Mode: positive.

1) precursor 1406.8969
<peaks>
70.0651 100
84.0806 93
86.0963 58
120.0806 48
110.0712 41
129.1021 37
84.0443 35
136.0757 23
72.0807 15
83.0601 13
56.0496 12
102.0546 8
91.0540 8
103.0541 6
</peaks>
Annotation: Small ions: 136.0757 C8H10NO+, 129.1021 C6H13N2O+, 110.0712 C5H8N3+, 103.0541 C8H7+, 102.0546 C4H8NO2+, 91.0540 C7H7+, 86.0963 C5H12N+, 84.0806 C5H10N+, 84.0443 C4H6NO+, 83.0601 C4H7N2+, 72.0807 C4H10N+, 70.0651 C4H8N+, 56.0496 C3H6N+. Possible markers: 136.0757 (tyrosine immonium), 110.0712 (histidine immonium), 86.0963 (leucine or isoleucine immonium). tR 5.5 min.

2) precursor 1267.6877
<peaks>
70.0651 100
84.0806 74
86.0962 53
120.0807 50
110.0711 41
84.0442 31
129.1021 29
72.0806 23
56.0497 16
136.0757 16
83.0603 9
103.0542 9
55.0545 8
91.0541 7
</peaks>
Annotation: Small ions: 136.0757 C8H10NO+, 129.1021 C6H13N2O+, 110.0711 C5H8N3+, 103.0542 C8H7+, 91.0541 C7H7+, 86.0962 C5H12N+, 84.0806 C5H10N+, 84.0442 C4H6NO+, 83.0603 C4H7N2+, 72.0806 C4H10N+, 70.0651 C4H8N+, 56.0497 C3H6N+, 55.0545 C4H7+. Possible markers: 136.0757 (tyrosine immonium), 110.0711 (histidine immonium), 86.0962 (leucine or isoleucine immonium). tR 5.4 min.

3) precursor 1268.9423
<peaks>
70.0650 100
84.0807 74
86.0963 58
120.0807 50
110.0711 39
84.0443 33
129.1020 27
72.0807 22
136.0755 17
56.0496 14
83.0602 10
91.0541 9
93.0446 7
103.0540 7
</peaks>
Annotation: Small ions: 136.0755 C8H10NO+, 129.1020 C6H13N2O+, 110.0711 C5H8N3+, 103.0540 C8H7+, 93.0446 C5H5N2+, 91.0541 C7H7+, 86.0963 C5H12N+, 84.0807 C5H10N+, 84.0443 C4H6NO+, 83.0602 C4H7N2+, 72.0807 C4H10N+, 70.0650 C4H8N+, 56.0496 C3H6N+. Possible markers: 136.0755 (tyrosine immonium), 110.0711 (histidine immonium), 86.0963 (leucine or isoleucine immonium). tR 5.4 min.

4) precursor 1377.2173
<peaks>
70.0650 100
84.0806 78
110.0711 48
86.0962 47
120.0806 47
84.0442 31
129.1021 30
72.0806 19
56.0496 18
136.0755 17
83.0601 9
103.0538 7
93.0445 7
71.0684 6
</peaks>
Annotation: Small ions: 136.0755 C8H10NO+, 129.1021 C6H13N2O+, 110.0711 C5H8N3+, 103.0538 C8H7+, 93.0445 C5H5N2+, 86.0962 C5H12N+, 84.0806 C5H10N+, 84.0442 C4H6NO+, 83.0601 C4H7N2+, 72.0806 C4H10N+, 70.0650 C4H8N+, 56.0496 C3H6N+. Possible markers: 136.0755 (tyrosine immonium), 110.0711 (histidine immonium), 86.0962 (leucine or isoleucine immonium). tR 5.4 min.

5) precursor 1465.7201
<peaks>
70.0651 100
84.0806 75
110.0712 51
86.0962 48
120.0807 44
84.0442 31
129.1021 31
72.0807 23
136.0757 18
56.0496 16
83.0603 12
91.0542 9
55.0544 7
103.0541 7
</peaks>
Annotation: Small ions: 136.0757 C8H10NO+, 129.1021 C6H13N2O+, 110.0712 C5H8N3+, 103.0541 C8H7+, 91.0542 C7H7+, 86.0962 C5H12N+, 84.0806 C5H10N+, 84.0442 C4H6NO+, 83.0603 C4H7N2+, 72.0807 C4H10N+, 70.0651 C4H8N+, 56.0496 C3H6N+, 55.0544 C4H7+. Possible markers: 136.0757 (tyrosine immonium), 110.0712 (histidine immonium), 86.0962 (leucine or isoleucine immonium). tR 5.5 min.

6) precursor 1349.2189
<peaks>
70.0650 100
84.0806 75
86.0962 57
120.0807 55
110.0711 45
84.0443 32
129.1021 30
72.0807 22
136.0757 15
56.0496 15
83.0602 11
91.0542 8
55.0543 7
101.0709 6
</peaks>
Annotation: Small ions: 136.0757 C8H10NO+, 129.1021 C6H13N2O+, 110.0711 C5H8N3+, 101.0709 C4H9N2O+, 91.0542 C7H7+, 86.0962 C5H12N+, 84.0806 C5H10N+, 84.0443 C4H6NO+, 83.0602 C4H7N2+, 72.0807 C4H10N+, 70.0650 C4H8N+, 56.0496 C3H6N+, 55.0543 C4H7+. Possible markers: 110.0711 (histidine immonium), 86.0962 (leucine or isoleucine immonium), 84.0806 (lysine or pipecolate immonium). tR 5.3 min.

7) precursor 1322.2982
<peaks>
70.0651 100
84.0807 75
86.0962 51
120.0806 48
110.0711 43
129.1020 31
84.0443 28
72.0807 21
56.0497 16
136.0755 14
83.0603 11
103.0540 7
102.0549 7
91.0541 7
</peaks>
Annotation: Small ions: 136.0755 C8H10NO+, 129.1020 C6H13N2O+, 110.0711 C5H8N3+, 103.0540 C8H7+, 102.0549 C4H8NO2+, 91.0541 C7H7+, 86.0962 C5H12N+, 84.0807 C5H10N+, 84.0443 C4H6NO+, 83.0603 C4H7N2+, 72.0807 C4H10N+, 70.0651 C4H8N+, 56.0497 C3H6N+. Possible markers: 110.0711 (histidine immonium), 86.0962 (leucine or isoleucine immonium), 84.0807 (lysine or pipecolate immonium). tR 5.4 min.

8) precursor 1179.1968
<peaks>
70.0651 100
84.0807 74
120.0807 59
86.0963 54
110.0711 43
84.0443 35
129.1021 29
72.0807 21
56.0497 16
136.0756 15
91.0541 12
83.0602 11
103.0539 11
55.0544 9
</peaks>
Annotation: Small ions: 136.0756 C8H10NO+, 129.1021 C6H13N2O+, 110.0711 C5H8N3+, 103.0539 C8H7+, 91.0541 C7H7+, 86.0963 C5H12N+, 84.0807 C5H10N+, 84.0443 C4H6NO+, 83.0602 C4H7N2+, 72.0807 C4H10N+, 70.0651 C4H8N+, 56.0497 C3H6N+, 55.0544 C4H7+. Possible markers: 110.0711 (histidine immonium), 86.0963 (leucine or isoleucine immonium), 84.0807 (lysine or pipecolate immonium). tR 5.4 min.

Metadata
Sample origin: Mus musculus
MS platform: Q Exactive
Material: blood serum
Extract: 70% methanol
Data set: BAAT knockout mouse metabolome
